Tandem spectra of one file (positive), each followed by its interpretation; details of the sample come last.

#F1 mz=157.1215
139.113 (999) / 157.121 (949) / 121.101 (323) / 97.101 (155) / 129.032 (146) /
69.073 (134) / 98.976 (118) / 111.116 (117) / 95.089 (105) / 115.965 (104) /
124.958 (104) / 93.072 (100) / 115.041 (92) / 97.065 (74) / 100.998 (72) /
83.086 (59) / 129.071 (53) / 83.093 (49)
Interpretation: Tentative formulas, best first: C9H17O2+ 0.92. If right, neutral C9H16O2, [M+H]+. If C9H17O2+: fragment formulas: 139.113 C9H15O+, 121.101 C9H13+, 111.116 C8H15+, 97.101 C7H13+, 97.065 C6H9O+, 83.086 C6H11+. Neutral losses: H2O to 139.113, 2 H2O to 121.101, CH2O2 to 111.116, C2H4O2 to 97.101. RT 16.0 min.

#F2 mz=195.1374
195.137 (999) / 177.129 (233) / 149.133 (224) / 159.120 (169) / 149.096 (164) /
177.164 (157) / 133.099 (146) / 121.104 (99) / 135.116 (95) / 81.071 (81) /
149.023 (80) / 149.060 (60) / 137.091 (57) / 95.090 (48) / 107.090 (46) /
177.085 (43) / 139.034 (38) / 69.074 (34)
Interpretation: Likely formula C12H18O2 ([M+H]+, ion C12H19O2+). RT 16.0 min.

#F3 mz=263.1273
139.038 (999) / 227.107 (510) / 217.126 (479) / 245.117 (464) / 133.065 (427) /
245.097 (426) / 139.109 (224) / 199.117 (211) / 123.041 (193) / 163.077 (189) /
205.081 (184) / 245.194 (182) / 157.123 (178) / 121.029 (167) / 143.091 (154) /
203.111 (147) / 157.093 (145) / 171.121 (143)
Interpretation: Neutral losses: H2O to 245.117, 2 H2O to 227.107. RT 16.0 min.

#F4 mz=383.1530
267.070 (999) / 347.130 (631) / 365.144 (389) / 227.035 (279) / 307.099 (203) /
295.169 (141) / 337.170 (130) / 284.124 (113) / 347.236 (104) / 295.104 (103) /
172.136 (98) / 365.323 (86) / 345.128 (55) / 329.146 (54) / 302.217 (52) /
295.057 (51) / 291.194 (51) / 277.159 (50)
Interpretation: Tentative formulas, best first: C20H23N4O2S+ 0.18. Neutral losses: H2O to 365.144. RT 16.0 min.

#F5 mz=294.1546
157.050 (999) = C7H9O4+ (C5H15NO3 lost) / 203.092 (700) = C9H15O5+ (C3H9NO2 lost) / 276.205 (397) / 277.128 (239) = C12H21O7+ (NH3 lost) / 231.094 (106) /
294.157 (102) = C12H24NO7+ precursor / 188.010 (74) / 158.973 (68) / 277.140 (60) / 240.178 (54) /
159.944 (49) / 206.978 (44) / 115.041 (41) / 248.209 (39) / 206.022 (36) /
213.084 (34) / 276.292 (33) / 248.190 (31)
Interpretation: Tentatively Triethyl citrate, CCOC(=O)CC(O)(CC(=O)OCC)C(=O)OCC (C12H20O7, [M+NH4]+). Class: Carboxylic acids and derivatives. RT 16.0 min.
Possible structures for C12H20O7 [M+NH4]+ (probability): 0.66 Triethyl citrate, CCOC(=O)CC(O)(CC(=O)OCC)C(=O)OCC | 0.05 2,5-diethoxy-3-ethoxycarbonyl-5-oxopentanoic acid, CCOC(=O)CC(C(=O)OCC)C(OCC)C(=O)O | 0.03 diethyl 2-(2-ethoxy-2-oxoethoxy)butanedioate, CCOC(=O)COC(CC(=O)OCC)C(=O)OCC | 0.03 diethyl 2-(1-ethoxy-1-oxopropan-2-yl)oxypropanedioate, CCOC(=O)C(C)OC(C(=O)OCC)C(=O)OCC | 0.03 diethyl 3-hydroxy-3-(2-methoxyacetyl)pentanedioate, CCOC(=O)CC(O)(CC(=O)OCC)C(=O)COC | 0.20 not listed

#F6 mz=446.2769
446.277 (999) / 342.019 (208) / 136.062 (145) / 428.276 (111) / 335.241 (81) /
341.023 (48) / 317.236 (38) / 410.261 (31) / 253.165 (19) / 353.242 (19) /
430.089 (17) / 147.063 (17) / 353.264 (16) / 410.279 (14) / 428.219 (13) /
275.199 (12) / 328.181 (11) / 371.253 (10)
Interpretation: Neutral losses: 2 H2O to 410.261, C5H7NO3 to 317.236. RT 16.0 min.

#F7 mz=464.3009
335.235 (999) = C24H31O+ (C2H11NO5 lost) / 446.289 (521) = C26H40NO5+ (H2O lost) / 428.278 (501) = C26H38NO4+ (2 H2O lost) / 410.269 (455) = C26H36NO3+ (3 H2O lost) / 317.227 (216) = C24H29+ (C2H13NO6 lost) /
353.251 (190) = C24H33O2+ (C2H9NO4 lost) / 253.152 (89) / 331.164 (80) / 371.262 (60) = C24H35O3+ (C2H7NO3 lost) / 343.007 (53) /
253.167 (51) = C11H25O6+ / 279.132 (50) / 328.200 (49) / 297.141 (49) / 235.146 (44) = C18H19+ /
226.062 (41) / 342.207 (40) / 431.086 (39)
Interpretation: Tentatively 7-oxo-glycodeoxycholate, CC(CCC(=O)NCC(=O)O)C1CCC2C3C(=O)CC4CC(O)CCC4(C)C3CC(O)C12C (C26H41NO6, [M+H]+). RT 16.0 min.
Possible structures for C26H41NO6 [M+H]+ (probability): 0.55 7-oxo-glycodeoxycholate, CC(CCC(=O)NCC(=O)O)C1CCC2C3C(=O)CC4CC(O)CCC4(C)C3CC(O)C12C | 0.45 not listed

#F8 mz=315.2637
212.202 (999) = C13H26NO+ (C4H9NO2 lost) / 132.102 (166) = C6H14NO2+ (C11H21NO lost) / 156.103 (112) = C8H14NO2+ (C9H21NO lost) / 269.187 (97) / 297.183 (90) /
86.098 (74) = C5H12N+ / 279.161 (50) / 227.131 (47) / 297.085 (44) / 191.110 (43) /
223.067 (41) / 257.048 (39) / 279.204 (36) / 207.030 (35) / 255.856 (35) /
133.067 (33) / 298.161 (33) / 297.211 (31)
Interpretation: Ion formula probably C17H35N2O3+. RT 16.0 min.
Possible structures (probability): 0.20 2-[3-(decanoylamino)propyl-dimethylazaniumyl]acetate, CCCCCCCCCC(=O)NCCC[N+](C)(C)CC(=O)[O-] as [M+H]+ | 0.06 carboxymethyl-[3-(decanoylamino)propyl]-dimethylazanium, CCCCCCCCCC(=O)NCCC[N+](C)(C)CC(=O)O as [M]+ | 0.74 not listed

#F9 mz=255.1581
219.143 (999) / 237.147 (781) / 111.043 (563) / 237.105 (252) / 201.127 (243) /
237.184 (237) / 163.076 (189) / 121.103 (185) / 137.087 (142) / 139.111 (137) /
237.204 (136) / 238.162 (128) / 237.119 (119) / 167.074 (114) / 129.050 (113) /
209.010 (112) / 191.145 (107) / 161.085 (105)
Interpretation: Neutral losses: 3 H2O to 201.127, CH2O2 + H2O to 191.145. RT 16.1 min.

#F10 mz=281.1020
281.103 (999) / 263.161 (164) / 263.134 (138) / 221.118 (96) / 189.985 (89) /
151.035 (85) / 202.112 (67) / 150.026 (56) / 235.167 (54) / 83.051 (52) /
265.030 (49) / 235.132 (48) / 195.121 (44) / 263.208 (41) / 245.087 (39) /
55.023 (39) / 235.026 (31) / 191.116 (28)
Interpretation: Composition C14H17O6+; not identified further. This ion alone may not settle the call. RT 16.1 min.

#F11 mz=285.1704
249.148 (999) = C15H21O3+ (2 H2O lost) / 231.139 (582) = C15H19O2+ (3 H2O lost) / 221.154 (338) = C14H21O2+ (CH2O2 + H2O lost) / 213.133 (155) / 203.146 (146) /
267.157 (124) = C15H23O4+ (H2O lost) / 185.131 (124) / 267.193 (93) / 186.148 (92) / 249.189 (83) /
239.089 (81) / 257.234 (81) / 221.193 (79) / 267.217 (76) / 267.102 (73) /
267.128 (73) / 207.137 (72) = C13H19O2+ (C2H6O3 lost) / 203.181 (72)
Interpretation: Likely formula C15H24O5 ([M+H]+, ion C15H25O5+). This scan alone may not settle the call. RT 16.1 min.

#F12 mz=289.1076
253.086 (999) = C16H13O3+ (2 H2O lost) / 271.095 (640) = C16H15O4+ (H2O lost) / 271.240 (425) / 243.105 (245) / 105.034 (177) = C7H5O+ (C9H12O4 lost) /
271.174 (176) / 173.134 (128) = C13H17+ (C3O5 lost) / 93.071 (122) = C7H9+ (C9H8O5 lost) / 229.087 (119) = C14H13O3+ (C2H4O2 lost) / 143.091 (105) /
195.176 (96) / 149.134 (90) / 243.141 (85) / 89.061 (83) = C4H9O2+ / 121.101 (83) = C9H13+ (C7H4O5 lost) /
225.146 (79) / 271.201 (79) / 163.142 (71)
Interpretation: Likely formula C16H16O5 ([M+H]+, ion C16H17O5+). RT 16.1 min.

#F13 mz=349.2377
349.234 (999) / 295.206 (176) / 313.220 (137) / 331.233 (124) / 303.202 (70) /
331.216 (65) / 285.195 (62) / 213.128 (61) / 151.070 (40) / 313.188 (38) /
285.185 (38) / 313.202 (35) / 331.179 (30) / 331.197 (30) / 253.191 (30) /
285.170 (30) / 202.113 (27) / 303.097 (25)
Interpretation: Neutral losses: 2 H2O to 313.220, 3 H2O to 295.206. RT 16.1 min.

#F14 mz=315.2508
279.232 (999) = C18H31O2+ (2 H2O lost) / 297.244 (645) = C18H33O3+ (H2O lost) / 199.148 (202) = C15H19+ (C3H16O4 lost) / 86.099 (178) / 269.113 (177) /
261.221 (174) = C18H29O+ (3 H2O lost) / 269.193 (168) / 132.101 (128) / 243.210 (110) = C18H27+ (H8O4 lost) / 223.061 (105) /
184.135 (104) / 261.145 (94) / 297.197 (94) / 283.105 (88) / 297.124 (80) /
226.182 (79) / 197.131 (74) / 269.215 (72) = C16H29O3+ (C2H6O lost)
Interpretation: Ion formula probably C18H35O4+. RT 16.2 min.

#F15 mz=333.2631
279.233 (999) = C18H31O2+ (3 H2O lost) / 297.242 (405) = C18H33O3+ (2 H2O lost) / 261.229 (218) / 315.257 (178) = C18H35O4+ (H2O lost) / 243.217 (149) /
261.213 (122) / 123.119 (106) / 135.113 (105) / 151.150 (99) = C11H19+ (C7H18O5 lost) / 109.102 (79) = C8H13+ /
315.197 (71) / 279.253 (67) / 273.178 (66) / 251.181 (64) / 223.174 (60) /
179.133 (54) / 315.213 (53) / 173.138 (53)
Interpretation: Ion formula probably C18H37O5+. This ion alone may not settle the call. RT 16.2 min.

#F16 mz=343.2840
325.277 (999) = C20H37O3+ (H2O lost) / 307.262 (532) = C20H35O2+ (2 H2O lost) / 289.252 (459) = C20H33O+ (3 H2O lost) / 271.240 (415) / 295.270 (393) /
93.071 (250) = C7H9+ / 209.186 (238) / 325.158 (204) / 315.221 (173) / 197.190 (159) = C13H25O+ (C7H14O3 lost) /
173.134 (122) = C13H17+ (C7H22O4 lost) / 135.119 (120) / 177.161 (116) / 183.120 (111) / 235.207 (110) /
199.129 (109) / 101.025 (109) = C4H5O3+ / 225.131 (108)
Interpretation: Ion formula probably C20H39O4+. RT 16.2 min.

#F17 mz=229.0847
211.077 (999) = C14H11O2+ (H2O lost) / 229.089 (735) = C14H13O3+ precursor / 187.988 (517) / 183.080 (362) = C13H11O+ (CH2O2 lost) / 211.133 (301) /
182.966 (160) / 183.046 (159) = C12H7O2+ (C2H6O lost) / 159.956 (97) / 171.052 (88) / 165.068 (72) /
211.202 (71) / 141.090 (68) / 155.094 (68) / 129.051 (64) / 117.947 (64) /
141.968 (51) / 141.954 (49) / 141.130 (44)
Interpretation: Likely formula C14H12O3 ([M+H]+, ion C14H13O3+). RT 16.2 min.

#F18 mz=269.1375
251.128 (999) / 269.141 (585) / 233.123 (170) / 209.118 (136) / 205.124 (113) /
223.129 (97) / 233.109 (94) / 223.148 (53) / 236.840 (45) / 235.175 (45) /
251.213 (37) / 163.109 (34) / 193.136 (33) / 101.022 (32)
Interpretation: Neutral losses: H2O to 251.128, C2H4O2 to 209.118, CH2O2 + H2O to 205.124. RT 16.2 min.

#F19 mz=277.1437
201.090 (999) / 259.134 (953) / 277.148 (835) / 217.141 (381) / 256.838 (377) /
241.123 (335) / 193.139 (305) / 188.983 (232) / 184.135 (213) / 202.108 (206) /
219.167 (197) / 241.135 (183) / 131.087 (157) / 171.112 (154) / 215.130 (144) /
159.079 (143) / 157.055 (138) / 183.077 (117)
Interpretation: Neutral losses: H2O to 259.134, 2 H2O to 241.123, C6H10O4 to 131.087. RT 16.2 min.

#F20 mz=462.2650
462.268 (999) = C26H40NO4S+ precursor / 337.254 (298) / 319.244 (141) / 341.016 (74) / 429.093 (38) /
126.022 (36) = C2H8NO3S+ / 227.140 (32) / 209.130 (31) / 445.130 (29) / 341.033 (29) /
225.165 (28) = C17H21+ / 208.062 (25) / 248.096 (24) = C10H18NO4S+ / 314.152 (24) / 429.073 (24) /
241.191 (23) / 444.272 (22) / 199.147 (19)
Interpretation: Composition C26H40NO4S+; not identified further. This scan alone may not settle the call. RT 16.2 min.

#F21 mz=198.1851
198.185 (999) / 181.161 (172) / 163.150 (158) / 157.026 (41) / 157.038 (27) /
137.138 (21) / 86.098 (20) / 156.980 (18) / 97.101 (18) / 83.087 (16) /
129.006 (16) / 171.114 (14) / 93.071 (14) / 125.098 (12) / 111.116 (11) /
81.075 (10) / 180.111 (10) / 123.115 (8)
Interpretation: Ion formula probably C12H24NO+. Possibly formed in the source. RT 16.2 min.

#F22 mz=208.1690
180.175 (999) = C12H22N+ (CO lost) / 208.172 (712) = C13H22NO+ precursor / 190.159 (131) = C13H20N+ (H2O lost) / 124.113 (106) = C8H14N+ (C5H8O lost) / 163.149 (100) = C12H19+ (CH3NO lost) /
173.134 (98) = C13H17+ (H2O + NH3 lost) / 121.105 (58) / 95.084 (58) = C7H11+ (C6H11NO lost) / 190.094 (56) / 107.086 (50) = C8H11+ (C5H11NO lost) /
138.131 (46) / 136.076 (31)
Interpretation: Composition C13H22NO+; not identified further. This scan alone may not settle the call. RT 16.2 min.

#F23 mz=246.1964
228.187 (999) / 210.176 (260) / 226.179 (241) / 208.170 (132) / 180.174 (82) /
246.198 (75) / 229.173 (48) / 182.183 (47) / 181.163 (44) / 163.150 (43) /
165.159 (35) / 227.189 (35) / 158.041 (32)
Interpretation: Ion formula probably C13H26NO3+. What was isolated is the M+2 isotope of that ion. RT 16.2 min.

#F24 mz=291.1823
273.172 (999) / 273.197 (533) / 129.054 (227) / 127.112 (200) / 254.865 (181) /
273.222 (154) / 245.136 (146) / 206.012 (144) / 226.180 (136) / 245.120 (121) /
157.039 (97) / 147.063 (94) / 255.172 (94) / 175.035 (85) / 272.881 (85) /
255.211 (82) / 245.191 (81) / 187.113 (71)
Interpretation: Neutral losses: H2O to 273.172. RT 16.2 min.

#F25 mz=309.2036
291.196 (999) = C18H27O3+ (H2O lost) / 309.204 (881) = C18H29O4+ precursor / 273.184 (454) = C18H25O2+ (2 H2O lost) / 221.149 (197) / 263.201 (184) = C17H27O2+ (CH2O2 lost) /
272.879 (146) / 291.280 (124) / 217.197 (121) = C16H25+ (C2H4O4 lost) / 273.264 (110) / 268.060 (103) /
263.069 (102) / 165.094 (97) / 291.251 (86) / 274.172 (84) / 107.091 (82) /
133.098 (73) / 163.148 (73) = C12H19+ (C6H10O4 lost) / 268.090 (72)
Interpretation: Composition C18H29O4+; not identified further. This scan alone may not settle the call. RT 16.4 min.

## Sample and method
Instrument: TripleTOF 5600
Study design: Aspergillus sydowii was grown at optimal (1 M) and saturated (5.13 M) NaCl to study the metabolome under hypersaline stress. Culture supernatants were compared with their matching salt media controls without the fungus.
This injection: method: TripleTOF 5600+ positive, Phenyl-Hexyl nanoLC; run type: pooled QC
Project: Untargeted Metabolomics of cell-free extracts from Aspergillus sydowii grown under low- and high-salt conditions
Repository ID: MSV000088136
